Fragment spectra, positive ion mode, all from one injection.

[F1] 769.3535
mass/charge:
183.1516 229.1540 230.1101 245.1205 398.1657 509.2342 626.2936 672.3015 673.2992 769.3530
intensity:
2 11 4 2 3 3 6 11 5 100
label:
- [C11H21N2O3+] [C7H17N3NaO4+] [C7H18N4NaO4+] [C16H24N5O7+] - - - - [precursor]
Likely formula C39H50N6O9 ([M+Na]+, ion C39H50N6NaO9+). Another ion of the same compound would help confirm this. RT 355 s.

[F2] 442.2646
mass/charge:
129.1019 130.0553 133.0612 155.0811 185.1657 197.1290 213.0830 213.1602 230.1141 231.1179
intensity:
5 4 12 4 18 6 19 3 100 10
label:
[C6H13N2O+] - [C4H9N2O3+] [C7H11N2O2+] - - [C4H13N4O6+] - - -
Likely formula C20H35N5O6 ([M+H]+, ion C20H36N5O6+). This scan alone may not settle the call. RT 196 s.
Ranked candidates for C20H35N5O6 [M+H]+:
  CCC(C)C(N)C(=O)NC(C(=O)N1CCCC1C(=O)NC(CC(N)=O)C(=O)O)C(C)C (in silico) 0.08
  CC(C)CC(N)C(=O)NC(C(=O)N1CCCC1C(=O)NC(CC(N)=O)C(=O)O)C(C)C (in silico) 0.04
  not listed 0.88

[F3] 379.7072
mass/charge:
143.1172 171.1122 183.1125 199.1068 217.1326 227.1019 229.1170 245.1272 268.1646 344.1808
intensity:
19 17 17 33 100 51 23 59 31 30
Fragments with one fitting formula: 171.1122 C8H15N2O2+, 143.1172 C7H15N2O+. RT 284 s.

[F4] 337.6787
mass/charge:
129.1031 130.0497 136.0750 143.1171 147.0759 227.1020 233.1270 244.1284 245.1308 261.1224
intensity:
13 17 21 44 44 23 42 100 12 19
Fragments with one fitting formula: 136.0750 C8H10NO+, 130.0497 C5H8NO3+. Possible markers: 136.0750 (tyrosine immonium). RT 241 s.

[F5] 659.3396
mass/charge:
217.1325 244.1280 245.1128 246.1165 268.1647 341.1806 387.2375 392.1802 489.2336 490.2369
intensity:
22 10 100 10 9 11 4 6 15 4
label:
[C13H17N2O+] [C10H18N3O4+] - - [C13H22N3O3+] [C15H25N4O5+] - [C19H26N3O6+] - -
Best ion formula, uncertain: C32H47N6O9+. This scan alone may not settle the call. RT 264 s.
Ranked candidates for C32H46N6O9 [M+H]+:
  CC(NC(=O)C(N)C(C)C)C(=O)N1CCCC1C(=O)NC(Cc1ccccc1)C(=O)N1CCCC1C(=O)NC(CCC(=O)O)C(=O)O 0.35
  not listed 0.65

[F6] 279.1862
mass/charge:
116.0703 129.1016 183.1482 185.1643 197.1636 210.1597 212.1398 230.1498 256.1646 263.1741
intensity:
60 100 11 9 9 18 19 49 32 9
Fragments with one fitting formula: 129.1016 C6H13N2O+, 116.0703 C5H10NO2+. RT 229 s.

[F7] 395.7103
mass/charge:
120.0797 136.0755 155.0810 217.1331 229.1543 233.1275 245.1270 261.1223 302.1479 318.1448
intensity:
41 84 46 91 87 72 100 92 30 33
Fragments with one fitting formula: 155.0810 C7H11N2O2+, 136.0755 C8H10NO+. Possible markers: 136.0755 (tyrosine immonium). RT 297 s.

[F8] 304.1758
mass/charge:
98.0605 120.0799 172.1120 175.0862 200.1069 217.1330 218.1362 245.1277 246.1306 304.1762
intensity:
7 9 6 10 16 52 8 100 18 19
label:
[C5H8NO+] [C8H10N+] [C12H14N+] [C10H11N2O+] [C13H14NO+] [C13H17N2O+ loss of C2H5N3O] - [C14H17N2O2+ loss of CH5N3] - [precursor]
Likely N=C(N)NCCCC1NC(=O)C(Cc2ccccc2)NC1=O or a close isomer (C15H21N5O2, [M+H]+). Likely class: Carboxylic acids and derivatives. RT 208 s.
Ranked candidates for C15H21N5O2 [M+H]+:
  N=C(N)NCCCC1NC(=O)C(Cc2ccccc2)NC1=O 0.75
  not listed 0.25

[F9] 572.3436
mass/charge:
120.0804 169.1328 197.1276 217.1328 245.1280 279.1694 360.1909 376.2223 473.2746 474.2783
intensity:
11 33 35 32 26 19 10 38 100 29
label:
[C8H10N+] [C9H17N2O+] [C10H17N2O2+] [C13H17N2O+] [C14H17N2O2+] [C15H23N2O3+] [C19H26N3O4+] [C20H30N3O4+] [C25H37N4O5+ loss of C5H9NO] -
[M+H]+ of C30H45N5O6; a weak lead is CC(C)CC(NC(=O)C(Cc1ccccc1)NC(=O)C1CCCN1C(=O)C1CCCN1C(=O)C(N)C(C)C)C(=O)O or something close to it. RT 298 s.
Ranked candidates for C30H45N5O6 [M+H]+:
  CC(C)CC(NC(=O)C(Cc1ccccc1)NC(=O)C1CCCN1C(=O)C1CCCN1C(=O)C(N)C(C)C)C(=O)O 0.55
  CCC(C)C(NC(=O)C(Cc1ccccc1)NC(=O)C1CCCN1C(=O)C1CCCN1C(=O)C(N)C(C)C)C(=O)O (in silico) 0.05
  not listed 0.40

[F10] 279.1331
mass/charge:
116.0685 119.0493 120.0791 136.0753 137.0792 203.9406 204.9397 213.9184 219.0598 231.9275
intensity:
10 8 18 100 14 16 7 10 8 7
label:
- [C8H7O+] - [C8H10NO+] - - - - - -
Likely formula C14H18N2O4 ([M+H]+, ion C14H19N2O4+). Likely class: Carboxylic acids and derivatives. RT 182 s.

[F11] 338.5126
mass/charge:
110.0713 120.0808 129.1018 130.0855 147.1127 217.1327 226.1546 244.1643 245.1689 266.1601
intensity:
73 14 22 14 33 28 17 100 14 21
Fragments with one fitting formula: 130.0855 C6H12NO2+, 129.1018 C6H13N2O+, 110.0713 C5H8N3+. Possible markers: 110.0713 (histidine immonium). RT 220 s.

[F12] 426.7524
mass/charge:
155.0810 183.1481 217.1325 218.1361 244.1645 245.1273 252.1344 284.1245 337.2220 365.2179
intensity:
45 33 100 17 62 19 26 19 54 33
Fragments with one fitting formula: 155.0810 C7H11N2O2+. RT 255 s.

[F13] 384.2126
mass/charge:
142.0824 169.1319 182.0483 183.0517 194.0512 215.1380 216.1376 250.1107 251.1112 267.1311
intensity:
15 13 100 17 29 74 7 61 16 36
Best ion formula, uncertain: C18H30N3O6+. This scan alone may not settle the call. RT 384 s.

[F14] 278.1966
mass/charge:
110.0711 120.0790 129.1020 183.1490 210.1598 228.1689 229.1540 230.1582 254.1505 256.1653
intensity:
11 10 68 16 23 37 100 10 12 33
Fragments with one fitting formula: 129.1020 C6H13N2O+, 110.0711 C5H8N3+. RT 250 s.

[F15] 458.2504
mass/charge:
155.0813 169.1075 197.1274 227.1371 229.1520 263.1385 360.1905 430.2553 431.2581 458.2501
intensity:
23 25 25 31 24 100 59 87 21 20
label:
[C7H11N2O2+] [C7H13N4O+] [C10H17N2O2+] [C9H17N5O2+•] - [C14H19N2O3+] [C19H26N3O4+ loss of C3H6N4] [C21H32N7O3+ loss of CO] - [precursor]
Best ion formula, uncertain: C22H32N7O4+. This scan alone may not settle the call. RT 269 s.

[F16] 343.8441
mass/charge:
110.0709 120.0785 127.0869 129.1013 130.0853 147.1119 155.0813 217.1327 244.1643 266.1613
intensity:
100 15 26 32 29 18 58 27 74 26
Fragments with one fitting formula: 130.0853 C6H12NO2+, 129.1013 C6H13N2O+, 110.0709 C5H8N3+. Possible markers: 110.0709 (histidine immonium). RT 205 s.

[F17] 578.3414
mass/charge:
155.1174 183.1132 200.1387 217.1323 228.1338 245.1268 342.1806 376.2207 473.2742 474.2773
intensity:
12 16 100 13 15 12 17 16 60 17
Fragments with one fitting formula: 155.1174 C8H15N2O+. RT 332 s.

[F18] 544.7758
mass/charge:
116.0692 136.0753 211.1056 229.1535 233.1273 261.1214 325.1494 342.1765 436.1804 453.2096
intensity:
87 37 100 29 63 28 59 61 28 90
Fragments with one fitting formula: 136.0753 C8H10NO+. Possible markers: 136.0753 (tyrosine immonium). RT 346 s.

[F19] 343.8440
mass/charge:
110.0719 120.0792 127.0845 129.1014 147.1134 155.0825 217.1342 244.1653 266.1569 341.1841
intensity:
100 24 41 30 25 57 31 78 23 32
Fragments with one fitting formula: 129.1014 C6H13N2O+. RT 207 s.

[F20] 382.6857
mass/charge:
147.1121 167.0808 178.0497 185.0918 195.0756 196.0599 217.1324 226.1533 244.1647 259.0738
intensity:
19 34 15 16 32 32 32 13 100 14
Fragments with one fitting formula: 167.0808 C8H11N2O2+, 147.1121 C6H15N2O2+. RT 227 s.

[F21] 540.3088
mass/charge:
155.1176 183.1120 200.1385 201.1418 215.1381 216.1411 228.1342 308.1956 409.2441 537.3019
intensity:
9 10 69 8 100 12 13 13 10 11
Fragments with one fitting formula: 155.1176 C8H15N2O+. Tentative formulas, best first: C27H46N3O6S+ (score 0.11, explains 86%). RT 275 s.

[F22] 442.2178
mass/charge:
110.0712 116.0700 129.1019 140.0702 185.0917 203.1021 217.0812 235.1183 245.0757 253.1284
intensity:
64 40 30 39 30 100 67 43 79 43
Fragments with one fitting formula: 140.0702 C7H10NO2+, 129.1019 C6H13N2O+, 116.0700 C5H10NO2+, 110.0712 C5H8N3+. Possible markers: 110.0712 (histidine immonium). RT 236 s.

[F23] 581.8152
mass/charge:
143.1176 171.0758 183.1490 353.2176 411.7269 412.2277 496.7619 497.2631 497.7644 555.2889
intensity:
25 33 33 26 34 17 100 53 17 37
Fragments with one fitting formula: 171.0758 C7H11N2O3+, 143.1176 C7H15N2O+. RT 235 s.

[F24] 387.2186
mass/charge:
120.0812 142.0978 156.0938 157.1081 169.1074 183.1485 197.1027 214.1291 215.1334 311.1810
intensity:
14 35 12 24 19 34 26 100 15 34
Fragments with one fitting formula: 169.1074 C7H13N4O+, 157.1081 C6H13N4O+. RT 258 s.

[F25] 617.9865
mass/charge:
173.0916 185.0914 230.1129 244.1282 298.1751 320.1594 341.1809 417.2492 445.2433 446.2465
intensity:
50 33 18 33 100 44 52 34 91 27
Fragments with one fitting formula: 173.0916 C7H13N2O3+. RT 272 s.

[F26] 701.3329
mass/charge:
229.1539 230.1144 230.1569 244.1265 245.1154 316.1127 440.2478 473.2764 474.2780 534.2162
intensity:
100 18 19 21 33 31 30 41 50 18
Tentative formulas, best first: C37H48F3N4O4S+ (score 0.39, explains 100%). RT 378 s.

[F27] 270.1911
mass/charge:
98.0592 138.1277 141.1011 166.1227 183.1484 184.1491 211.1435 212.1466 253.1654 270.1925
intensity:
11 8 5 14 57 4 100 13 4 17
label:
[C5H8NO+] [C9H16N+] [C7H13N2O+] [C10H16NO+] [C10H19N2O+ loss of C2H5N3O] - [C11H19N2O2+ loss of CH5N3] - [C12H21N4O2+ loss of NH3] [precursor]
[M+H]+ of C12H23N5O2; a weak lead is cyclo(L-Leu-Arg), CC(C)CC1NC(=O)C(CCCNC(=N)N)NC1=O or something close to it. RT 187 s.
Ranked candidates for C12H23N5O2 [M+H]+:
  cyclo(L-Leu-Arg), CC(C)CC1NC(=O)C(CCCNC(=N)N)NC1=O 0.36
  CCC(C)C1NC(=O)C(CCCNC(=N)N)NC1=O (in silico) 0.08
  not listed 0.56

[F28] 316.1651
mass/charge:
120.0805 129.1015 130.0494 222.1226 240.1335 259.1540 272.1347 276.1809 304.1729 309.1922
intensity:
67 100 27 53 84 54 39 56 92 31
Fragments with one fitting formula: 130.0494 C5H8NO3+, 129.1015 C6H13N2O+, 120.0805 C8H10N+. Possible markers: 120.0805 (phenylalanine immonium). RT 241 s.

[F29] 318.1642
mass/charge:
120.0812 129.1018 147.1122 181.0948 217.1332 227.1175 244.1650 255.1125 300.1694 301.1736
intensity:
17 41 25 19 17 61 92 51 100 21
Fragments with one fitting formula: 147.1122 C6H15N2O2+, 129.1018 C6H13N2O+. RT 223 s.

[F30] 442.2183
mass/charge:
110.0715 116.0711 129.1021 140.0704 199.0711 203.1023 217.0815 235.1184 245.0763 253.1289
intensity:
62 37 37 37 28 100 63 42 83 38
Fragments with one fitting formula: 140.0704 C7H10NO2+, 129.1021 C6H13N2O+. RT 235 s.

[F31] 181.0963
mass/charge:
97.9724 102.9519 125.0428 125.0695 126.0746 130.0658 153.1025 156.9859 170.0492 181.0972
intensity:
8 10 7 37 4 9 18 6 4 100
Composition C9H13N2O2+; not identified further. This scan alone may not settle the call. RT 175 s.

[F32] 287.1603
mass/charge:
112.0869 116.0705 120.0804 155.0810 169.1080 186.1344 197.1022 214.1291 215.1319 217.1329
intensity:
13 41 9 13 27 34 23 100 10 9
Fragments with one fitting formula: 169.1080 C7H13N4O+, 155.0810 C7H11N2O2+, 120.0804 C8H10N+, 116.0705 C5H10NO2+, 112.0869 C5H10N3+. RT 242 s.

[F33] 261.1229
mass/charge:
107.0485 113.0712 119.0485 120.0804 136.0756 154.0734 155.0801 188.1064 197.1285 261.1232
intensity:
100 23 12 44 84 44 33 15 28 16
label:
[C7H7O+] [C5H9N2O+] [C8H7O+] [C8H10N+] [C8H10NO+] [C7H10N2O2+•] [C7H11N2O2+] [C12H14NO+ loss of C2H3NO2] - [precursor]
Likely cyclo(tyrosyl-prolyl), O=C1NC(Cc2ccc(O)cc2)C(=O)N2CCCC12 or a close isomer (C14H16N2O3, [M+H]+). RT 256 s.
Ranked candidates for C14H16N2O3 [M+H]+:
  cyclo(tyrosyl-prolyl), O=C1NC(Cc2ccc(O)cc2)C(=O)N2CCCC12 0.88
  not listed 0.12

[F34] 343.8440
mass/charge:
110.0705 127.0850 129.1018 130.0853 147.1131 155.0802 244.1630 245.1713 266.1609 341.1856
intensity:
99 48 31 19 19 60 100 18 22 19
Fragments with one fitting formula: 130.0853 C6H12NO2+, 129.1018 C6H13N2O+, 110.0705 C5H8N3+. Possible markers: 110.0705 (histidine immonium). RT 204 s.

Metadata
Sample origin: Cutibacterium acnes
Acquired on: maXis
Setting: anaerobic culture
Method: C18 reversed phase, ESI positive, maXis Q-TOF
Strain: KPA171202
Material: culture supernatant XAD16 extract
Medium: BHI liquid medium
Treatment: monoculture
Title: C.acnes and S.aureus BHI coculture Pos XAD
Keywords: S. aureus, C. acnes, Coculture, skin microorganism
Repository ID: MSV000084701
